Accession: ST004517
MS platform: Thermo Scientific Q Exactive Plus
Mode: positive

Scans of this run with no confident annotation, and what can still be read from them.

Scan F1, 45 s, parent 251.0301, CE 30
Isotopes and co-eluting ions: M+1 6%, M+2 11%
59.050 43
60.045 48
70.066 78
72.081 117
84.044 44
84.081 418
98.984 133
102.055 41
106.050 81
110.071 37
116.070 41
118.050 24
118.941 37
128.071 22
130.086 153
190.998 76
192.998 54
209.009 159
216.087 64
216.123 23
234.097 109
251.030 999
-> Small ions: 59.050 C3H7O+.

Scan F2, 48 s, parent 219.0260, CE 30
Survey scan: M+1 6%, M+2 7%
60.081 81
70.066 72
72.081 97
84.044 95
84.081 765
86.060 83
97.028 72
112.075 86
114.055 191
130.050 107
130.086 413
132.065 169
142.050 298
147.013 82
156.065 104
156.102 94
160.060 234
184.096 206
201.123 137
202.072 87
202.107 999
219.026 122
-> Small ions: 142.050 C6H8NO3+, 130.050 C5H8NO3+, 114.055 C5H8NO2+, 97.028 C5H5O2+, 86.060 C4H8NO+, 84.044 C4H6NO+.

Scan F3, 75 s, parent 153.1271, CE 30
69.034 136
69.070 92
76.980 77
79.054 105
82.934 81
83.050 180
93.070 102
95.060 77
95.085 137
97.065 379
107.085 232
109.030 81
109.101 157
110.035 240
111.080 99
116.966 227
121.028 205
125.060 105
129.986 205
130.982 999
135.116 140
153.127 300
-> Ion formula C10H17O+; adduct and structure open. The spectrum may be mixed.

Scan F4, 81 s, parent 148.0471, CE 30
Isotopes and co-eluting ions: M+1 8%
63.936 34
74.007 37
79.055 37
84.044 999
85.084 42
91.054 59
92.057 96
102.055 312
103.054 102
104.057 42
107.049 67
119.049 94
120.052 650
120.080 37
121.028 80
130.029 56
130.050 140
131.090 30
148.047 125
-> Ion formula C9H7O2+; adduct and structure open. The selected precursor is its M+1 isotope peak.

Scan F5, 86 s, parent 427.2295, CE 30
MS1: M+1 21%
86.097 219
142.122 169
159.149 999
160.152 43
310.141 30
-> Small ions: 159.149 C8H19N2O+, 142.122 C8H16NO+, 86.097 C5H12N+. Commonly read as 86.097 (leucine or isoleucine immonium), though other structures fit. Candidate ion formulas, none certain: C18H31N6O6+, score 0.40.

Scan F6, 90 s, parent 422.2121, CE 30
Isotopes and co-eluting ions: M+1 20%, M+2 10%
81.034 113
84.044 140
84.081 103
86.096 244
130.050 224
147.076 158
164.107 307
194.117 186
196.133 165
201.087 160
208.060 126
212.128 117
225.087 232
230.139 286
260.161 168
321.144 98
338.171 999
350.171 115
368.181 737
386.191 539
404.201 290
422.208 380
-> Ion C17H32N3O9+, likely [M+H]+ of C17H31N3O9; structure open. Likely class: Carboxylic acids and derivatives. This scan alone may not settle the call. Confidence 0.89.
Peak assignments: 422.208 C17H32N3O9+ precursor; 404.201 C17H30N3O8+ loss of H2O; 386.191 C17H28N3O7+ loss of 2 H2O; 368.181 C17H26N3O6+ loss of 3 H2O; 350.171 C17H24N3O5+ loss of H8O4; 338.171 C16H24N3O5+ loss of CH8O4; 321.144 C16H21N2O5+ loss of CH11NO4; 260.161 C11H22N3O4+ loss of C6H10O5; 230.139 C11H20NO4+ loss of C6H12N2O5; 225.087 C10H13N2O4+ loss of C7H19NO5; 212.128 C11H18NO3+; 208.060 C10H10NO4+; 201.087 C8H13N2O4+; 196.133 C11H18NO2+; 194.117 C11H16NO2+; 164.107 C10H14NO+; 147.076 C5H11N2O3+; 130.050 C5H8NO3+; 86.096 C5H12N+; 84.081 C5H10N+; 84.044 C4H6NO+; 81.034 C5H5O+

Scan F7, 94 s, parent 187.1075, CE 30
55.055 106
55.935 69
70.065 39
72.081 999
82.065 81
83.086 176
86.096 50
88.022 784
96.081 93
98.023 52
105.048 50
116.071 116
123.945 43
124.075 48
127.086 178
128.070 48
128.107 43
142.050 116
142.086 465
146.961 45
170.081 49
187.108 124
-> Ion formula probably C8H15N2O3+. Likely class: Carboxylic acids and derivatives. Confidence 0.86. The spectrum may be mixed.
Peak assignments: 187.108 C8H15N2O3+ precursor; 170.081 C8H12NO3+ loss of NH3; 142.086 C7H12NO2+ loss of CH3NO; 142.050 C6H8NO3+ loss of C2H7N; 128.107 C7H14NO+ loss of CHNO2; 128.070 C6H10NO2+ loss of C2H5NO; 127.086 C6H11N2O+ loss of C2H4O2; 124.075 C7H10NO+ loss of CH5NO2; 116.071 C5H10NO2+ loss of C3H5NO; 98.023 C4H4NO2+ loss of C4H11NO; 96.081 C6H10N+ loss of C2H5NO3; 86.096 C5H12N+ loss of C3H3NO3; 83.086 C6H11+ loss of C2H4N2O3; 82.065 C5H8N+ loss of C3H7NO3; 72.081 C4H10N+ loss of C4H5NO3; 55.055 C4H7+ loss of C4H8N2O3

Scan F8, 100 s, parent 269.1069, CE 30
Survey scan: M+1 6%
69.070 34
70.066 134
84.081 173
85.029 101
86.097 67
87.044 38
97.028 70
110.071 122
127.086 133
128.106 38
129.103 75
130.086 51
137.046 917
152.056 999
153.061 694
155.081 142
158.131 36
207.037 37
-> [M+H]+ of C10H13N5O4; best candidate, uncertain: 2'-Deoxyguanosine, N=c1nc(O)c2ncn(C3CC(O)C(CO)O3)c2[nH]1. Likely class: Purine nucleosides. The selected precursor is its M+1 isotope peak. Confidence 0.54.

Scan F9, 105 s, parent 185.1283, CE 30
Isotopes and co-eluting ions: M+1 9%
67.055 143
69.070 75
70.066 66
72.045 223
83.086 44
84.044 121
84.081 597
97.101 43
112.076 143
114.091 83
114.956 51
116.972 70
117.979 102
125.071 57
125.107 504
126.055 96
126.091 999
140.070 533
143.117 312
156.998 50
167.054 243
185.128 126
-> Ion formula probably C9H17N2O2+. Confidence 0.78.
Structure candidates for C9H16N2O2 [M+H]+, most likely first: CC(=O)NCCCCCNC=C=O (in silico) (0.10); N-(4-acetamidobutyl)prop-2-enamide, C=CC(=O)NCCCCNC(C)=O (in silico) (0.05); not listed (0.85)
Peak assignments: 185.128 C9H17N2O2+ precursor; 143.117 C7H15N2O+ loss of C2H2O; 140.070 C7H10NO2+ loss of C2H7N; 126.091 C7H12NO+ loss of C2H5NO; 126.055 C6H8NO2+ loss of C3H9N; 125.107 C7H13N2+ loss of C2H4O2; 125.071 C6H9N2O+ loss of C3H8O; 114.091 C6H12NO+ loss of C3H5NO; 112.076 C6H10NO+ loss of C3H7NO; 97.101 C7H13+ loss of C2H4N2O2; 84.081 C5H10N+ loss of C4H7NO2; 84.044 C4H6NO+ loss of C5H11NO; 83.086 C6H11+ loss of C3H6N2O2; 72.045 C3H6NO+ loss of C6H11NO; 70.066 C4H8N+ loss of C5H9NO2; 69.070 C5H9+ loss of C4H8N2O2; 67.055 C5H7+ loss of C4H10N2O2

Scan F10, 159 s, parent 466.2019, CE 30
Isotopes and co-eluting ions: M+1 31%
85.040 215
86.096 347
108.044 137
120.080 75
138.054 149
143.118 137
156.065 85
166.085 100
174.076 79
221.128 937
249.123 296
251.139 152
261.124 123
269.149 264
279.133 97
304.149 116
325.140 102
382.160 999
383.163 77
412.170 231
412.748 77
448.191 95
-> Ion formula probably C18H32N3O11+. Confidence 0.52.
Peak assignments: 448.191 C18H30N3O10+ loss of H2O; 412.170 C18H26N3O8+ loss of 3 H2O; 382.160 C17H24N3O7+ loss of CH8O4; 325.140 C15H21N2O6+ loss of C3H11NO5; 304.149 C12H22N3O6+ loss of C6H10O5; 269.149 C13H21N2O4+ loss of C5H11NO7; 251.139 C13H19N2O3+; 249.123 C13H17N2O3+; 221.128 C12H17N2O2+; 174.076 C7H12NO4+; 156.065 C7H10NO3+; 143.118 C7H15N2O+; 138.054 C7H8NO2+; 120.080 C8H10N+; 108.044 C6H6NO+; 86.096 C5H12N+; 85.040 C3H5N2O+

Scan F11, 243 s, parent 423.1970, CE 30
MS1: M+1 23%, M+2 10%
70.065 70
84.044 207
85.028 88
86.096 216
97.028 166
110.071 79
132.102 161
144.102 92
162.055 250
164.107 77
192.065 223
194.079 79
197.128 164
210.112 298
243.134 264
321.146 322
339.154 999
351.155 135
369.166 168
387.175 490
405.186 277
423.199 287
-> Ion C17H31N2O10+, likely [M+H]+ of C17H30N2O10; structure open. Likely class: Carboxylic acids and derivatives. Confidence 0.80.
Peak assignments: 423.199 C17H31N2O10+ precursor; 405.186 C17H29N2O9+ loss of H2O; 387.175 C17H27N2O8+ loss of 2 H2O; 369.166 C17H25N2O7+ loss of 3 H2O; 351.155 C17H23N2O6+ loss of H8O4; 339.154 C16H23N2O6+ loss of CH8O4; 243.134 C11H19N2O4+ loss of C6H12O6; 210.112 C11H16NO3+; 197.128 C10H17N2O2+; 192.065 C10H10NO3+; 164.107 C10H14NO+; 162.055 C9H8NO2+; 144.102 C7H14NO2+; 132.102 C6H14NO2+; 97.028 C5H5O2+; 86.096 C5H12N+; 85.028 C4H5O2+; 84.044 C4H6NO+; 70.065 C4H8N+

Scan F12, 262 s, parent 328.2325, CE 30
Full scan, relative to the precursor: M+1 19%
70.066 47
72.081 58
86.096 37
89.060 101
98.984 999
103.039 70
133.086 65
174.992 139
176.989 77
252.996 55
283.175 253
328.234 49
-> Mass differences fit C2H7N to 283.175. Small ions: 103.039 C4H7O3+, 89.060 C4H9O2+, 72.081 C4H10N+.

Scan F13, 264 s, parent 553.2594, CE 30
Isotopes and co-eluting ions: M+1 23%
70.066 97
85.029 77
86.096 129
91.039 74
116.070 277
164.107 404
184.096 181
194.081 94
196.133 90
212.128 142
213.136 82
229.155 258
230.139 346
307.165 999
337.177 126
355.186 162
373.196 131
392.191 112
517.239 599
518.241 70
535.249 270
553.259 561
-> Ion formula probably C23H41N2O13+. Confidence 0.52.
Peak assignments: 553.259 C23H41N2O13+ precursor; 535.249 C23H39N2O12+ loss of H2O; 517.239 C23H37N2O11+ loss of 2 H2O; 392.191 C17H30NO9+ loss of C6H11NO4; 373.196 C17H29N2O7+ loss of C6H12O6; 355.186 C17H27N2O6+ loss of C6H14O7; 230.139 C11H20NO4+; 229.155 C11H21N2O3+; 212.128 C11H18NO3+; 196.133 C11H18NO2+; 194.081 C10H12NO3+; 184.096 C9H14NO3+; 164.107 C10H14NO+; 116.070 C5H10NO2+; 91.039 C3H7O3+; 86.096 C5H12N+; 85.029 C4H5O2+; 70.066 C4H8N+

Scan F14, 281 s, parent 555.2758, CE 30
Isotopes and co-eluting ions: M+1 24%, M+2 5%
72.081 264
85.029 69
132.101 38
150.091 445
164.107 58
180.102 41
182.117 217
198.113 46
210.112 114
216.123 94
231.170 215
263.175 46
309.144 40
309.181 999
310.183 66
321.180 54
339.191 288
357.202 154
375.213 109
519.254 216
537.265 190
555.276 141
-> Mass differences fit H2O to 537.265, 2 H2O to 519.254, C6H12O6 to 375.213, C12H20O10 to 231.170. Small ions: 164.107 C10H14NO+, 150.091 C9H12NO+, 85.029 C4H5O2+, 72.081 C4H10N+.

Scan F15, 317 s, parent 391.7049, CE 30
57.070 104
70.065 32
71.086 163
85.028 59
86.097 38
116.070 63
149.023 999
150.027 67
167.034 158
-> Small ions: 116.070 C5H10NO2+, 85.028 C4H5O2+, 71.086 C5H11+, 57.070 C4H9+. The spectrum may be mixed.

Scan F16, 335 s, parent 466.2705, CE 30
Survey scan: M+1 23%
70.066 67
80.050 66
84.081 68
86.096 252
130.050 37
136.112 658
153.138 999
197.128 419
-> Small ions: 153.138 C9H17N2+, 136.112 C9H14N+, 86.096 C5H12N+, 84.081 C5H10N+, 80.050 C5H6N+, 70.066 C4H8N+. Commonly read as 86.096 (leucine or isoleucine immonium), though other structures fit. Candidate ion formulas, none certain: C27H36N3O4+, score 0.11.

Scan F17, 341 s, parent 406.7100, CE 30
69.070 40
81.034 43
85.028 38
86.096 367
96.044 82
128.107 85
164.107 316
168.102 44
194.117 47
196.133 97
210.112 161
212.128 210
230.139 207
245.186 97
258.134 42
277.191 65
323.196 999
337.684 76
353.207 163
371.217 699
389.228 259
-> Small ions: 164.107 C10H14NO+, 128.107 C7H14NO+, 96.044 C5H6NO+, 86.096 C5H12N+. Commonly read as 86.096 (leucine or isoleucine immonium), though other structures fit. The spectrum may be mixed.

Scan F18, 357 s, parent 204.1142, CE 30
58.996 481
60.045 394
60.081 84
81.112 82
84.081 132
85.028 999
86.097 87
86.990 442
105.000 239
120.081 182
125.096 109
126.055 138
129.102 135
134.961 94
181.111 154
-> Small ions: 129.102 C6H13N2O+, 125.096 C8H13O+, 120.081 C8H10N+, 86.097 C5H12N+, 84.081 C5H10N+, 60.081 C3H10N+, 60.045 C2H6NO+. Commonly read as 120.081 (phenylalanine immonium), though other structures fit.

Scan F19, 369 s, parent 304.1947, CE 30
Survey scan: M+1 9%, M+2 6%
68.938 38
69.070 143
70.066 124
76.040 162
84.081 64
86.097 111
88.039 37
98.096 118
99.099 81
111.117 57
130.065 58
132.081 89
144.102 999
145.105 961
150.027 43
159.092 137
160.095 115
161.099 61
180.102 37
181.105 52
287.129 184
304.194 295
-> Ion C14H27N2O5+, likely [M+H]+ of C14H26N2O5; structure open. Likely class: Carboxylic acids and derivatives. The selected precursor is its M+1 isotope peak. Confidence 0.90.

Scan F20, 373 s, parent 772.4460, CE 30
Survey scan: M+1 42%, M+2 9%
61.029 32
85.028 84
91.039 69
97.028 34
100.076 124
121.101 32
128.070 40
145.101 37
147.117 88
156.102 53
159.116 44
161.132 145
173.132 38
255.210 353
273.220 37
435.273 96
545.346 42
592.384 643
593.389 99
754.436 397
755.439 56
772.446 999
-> Ion C39H66NO14+, likely [M+H]+ of C39H65NO14; structure open. Confidence 0.73.
Peak assignments: 772.446 C39H66NO14+ precursor; 754.436 C39H64NO13+ loss of H2O; 592.384 C33H54NO8+ loss of C6H12O6; 545.346 C32H49O7+; 435.273 C25H39O6+; 273.220 C19H29O+; 255.210 C19H27+; 173.132 C13H17+; 161.132 C12H17+; 159.116 C12H15+; 156.102 C8H14NO2+; 147.117 C11H15+; 145.101 C11H13+; 128.070 C6H10NO2+; 121.101 C9H13+; 100.076 C5H10NO+; 97.028 C5H5O2+; 91.039 C3H7O3+; 85.028 C4H5O2+; 61.029 C2H5O2+

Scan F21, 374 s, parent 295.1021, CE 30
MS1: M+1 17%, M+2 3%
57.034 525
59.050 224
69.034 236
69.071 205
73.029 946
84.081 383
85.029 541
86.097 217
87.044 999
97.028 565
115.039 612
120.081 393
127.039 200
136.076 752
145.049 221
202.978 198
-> Mass differences fit C6H12O6 to 115.039. Small ions: 136.076 C8H10NO+, 127.039 C6H7O3+, 115.039 C5H7O3+, 97.028 C5H5O2+, 87.044 C4H7O2+, 86.097 C5H12N+, 85.029 C4H5O2+, 84.081 C5H10N+, 73.029 C3H5O2+, 69.034 C4H5O+, 59.050 C3H7O+, 57.034 C3H5O+. Commonly read as 136.076 (tyrosine immonium), 86.097 (leucine or isoleucine immonium), 84.081 (lysine or pipecolate immonium), though other structures fit. Candidate ion formulas, none certain: C12H15N4O5+, score 0.12.

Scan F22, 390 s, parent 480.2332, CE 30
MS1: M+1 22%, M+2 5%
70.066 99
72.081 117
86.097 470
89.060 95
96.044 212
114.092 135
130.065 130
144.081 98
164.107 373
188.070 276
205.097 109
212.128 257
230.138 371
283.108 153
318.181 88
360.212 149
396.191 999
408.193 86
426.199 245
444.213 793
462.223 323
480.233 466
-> Ion C23H34N3O8+, likely [M+H]+ of C23H33N3O8; structure open. Likely class: Carboxylic acids and derivatives. Confidence 0.90.
Structure candidates for C23H33N3O8 [M+H]+, most likely first: CC(C)CC(NCC(=O)C(O)C(O)C(O)CO)C(=O)NC(Cc1c[nH]c2ccccc12)C(=O)O (in silico) (0.15); CCC(C)C(NCC(=O)C(O)C(O)C(O)CO)C(=O)NC(Cc1c[nH]c2ccccc12)C(=O)O (in silico) (0.04); not listed (0.81)
Peak assignments: 480.233 C23H34N3O8+ precursor; 462.223 C23H32N3O7+ loss of H2O; 444.213 C23H30N3O6+ loss of 2 H2O; 426.199 C20H30N2O8+•; 408.193 C23H26N3O4+ loss of H8O4; 396.191 C22H26N3O4+ loss of CH8O4; 360.212 C16H30N3O6+ loss of C7H4O2; 318.181 C17H24N3O3+ loss of C6H10O5; 230.138 C11H20NO4+; 212.128 C11H18NO3+; 205.097 C11H13N2O2+; 188.070 C11H10NO2+; 164.107 C10H14NO+; 144.081 C10H10N+; 130.065 C9H8N+; 114.092 C6H12NO+; 96.044 C5H6NO+; 89.060 C4H9O2+; 86.097 C5H12N+; 72.081 C4H10N+; 70.066 C4H8N+
